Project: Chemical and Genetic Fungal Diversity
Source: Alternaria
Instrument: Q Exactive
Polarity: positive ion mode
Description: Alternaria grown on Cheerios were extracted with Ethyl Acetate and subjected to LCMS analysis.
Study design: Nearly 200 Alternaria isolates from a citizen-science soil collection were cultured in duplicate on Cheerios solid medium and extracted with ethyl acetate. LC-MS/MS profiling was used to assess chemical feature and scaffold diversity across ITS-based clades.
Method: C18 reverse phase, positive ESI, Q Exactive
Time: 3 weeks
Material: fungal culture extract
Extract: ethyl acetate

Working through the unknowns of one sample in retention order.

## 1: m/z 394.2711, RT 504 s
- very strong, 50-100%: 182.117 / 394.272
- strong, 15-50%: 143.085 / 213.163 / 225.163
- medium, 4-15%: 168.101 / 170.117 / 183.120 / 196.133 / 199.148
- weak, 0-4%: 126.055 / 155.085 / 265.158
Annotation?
Best ion formula, uncertain: C26H36NO2+.

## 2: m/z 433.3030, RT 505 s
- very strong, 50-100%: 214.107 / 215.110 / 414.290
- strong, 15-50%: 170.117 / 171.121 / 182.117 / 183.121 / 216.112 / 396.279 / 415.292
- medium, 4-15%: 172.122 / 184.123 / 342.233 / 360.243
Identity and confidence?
Low-mass fragments fit 170.117 C9H16NO2+.

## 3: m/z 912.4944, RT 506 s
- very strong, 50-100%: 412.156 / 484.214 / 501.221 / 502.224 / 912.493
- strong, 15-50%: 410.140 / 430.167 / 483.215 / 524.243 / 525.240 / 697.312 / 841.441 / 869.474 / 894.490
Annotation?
Unknown.

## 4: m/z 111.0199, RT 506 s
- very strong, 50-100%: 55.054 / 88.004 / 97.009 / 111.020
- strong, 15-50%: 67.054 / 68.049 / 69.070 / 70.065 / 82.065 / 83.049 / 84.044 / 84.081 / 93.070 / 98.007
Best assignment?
Unknown.

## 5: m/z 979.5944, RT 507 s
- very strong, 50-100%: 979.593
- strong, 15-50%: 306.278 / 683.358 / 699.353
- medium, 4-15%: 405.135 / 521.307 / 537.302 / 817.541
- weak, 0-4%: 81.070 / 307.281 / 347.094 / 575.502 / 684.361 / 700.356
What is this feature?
Mass differences fit C6H10O5 to 817.541. Low-mass fragments fit 81.070 C6H9+.

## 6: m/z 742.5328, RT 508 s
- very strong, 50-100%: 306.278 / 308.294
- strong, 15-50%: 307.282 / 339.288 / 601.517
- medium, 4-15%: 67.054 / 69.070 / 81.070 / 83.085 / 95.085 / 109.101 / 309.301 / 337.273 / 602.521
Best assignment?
[M+H]+ of C41H76NO8P; a weak lead is LNAPE 18:1/N-18:2, CCCCCC=CCC=CCCCCCCCC(=O)NCCOP(=O)(O)OCC(O)COC(=O)CCCCCCCC=CCCCCCCCC or something close to it. Likely class: Glycerophospholipids.
Possible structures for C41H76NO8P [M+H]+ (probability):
- 0.56 LNAPE 18:1/N-18:2, CCCCCC=CCC=CCCCCCCCC(=O)NCCOP(=O)(O)OCC(O)COC(=O)CCCCCCCC=CCCCCCCCC
- 0.44 not listed

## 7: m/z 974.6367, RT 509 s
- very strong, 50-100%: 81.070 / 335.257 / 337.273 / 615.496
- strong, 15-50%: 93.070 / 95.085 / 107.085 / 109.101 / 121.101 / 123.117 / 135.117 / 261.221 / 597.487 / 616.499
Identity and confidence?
Low-mass fragments fit 109.101 C8H13+, 95.085 C7H11+, 81.070 C6H9+.

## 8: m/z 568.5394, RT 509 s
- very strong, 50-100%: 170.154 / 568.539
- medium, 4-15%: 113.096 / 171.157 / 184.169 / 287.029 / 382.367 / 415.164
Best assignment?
Low-mass fragments fit 170.154 C10H20NO+. Formula candidates: C34H70N3O3+ (score 0.78, explains 64%). If right, neutral C34H69N3O3, [M+H]+.
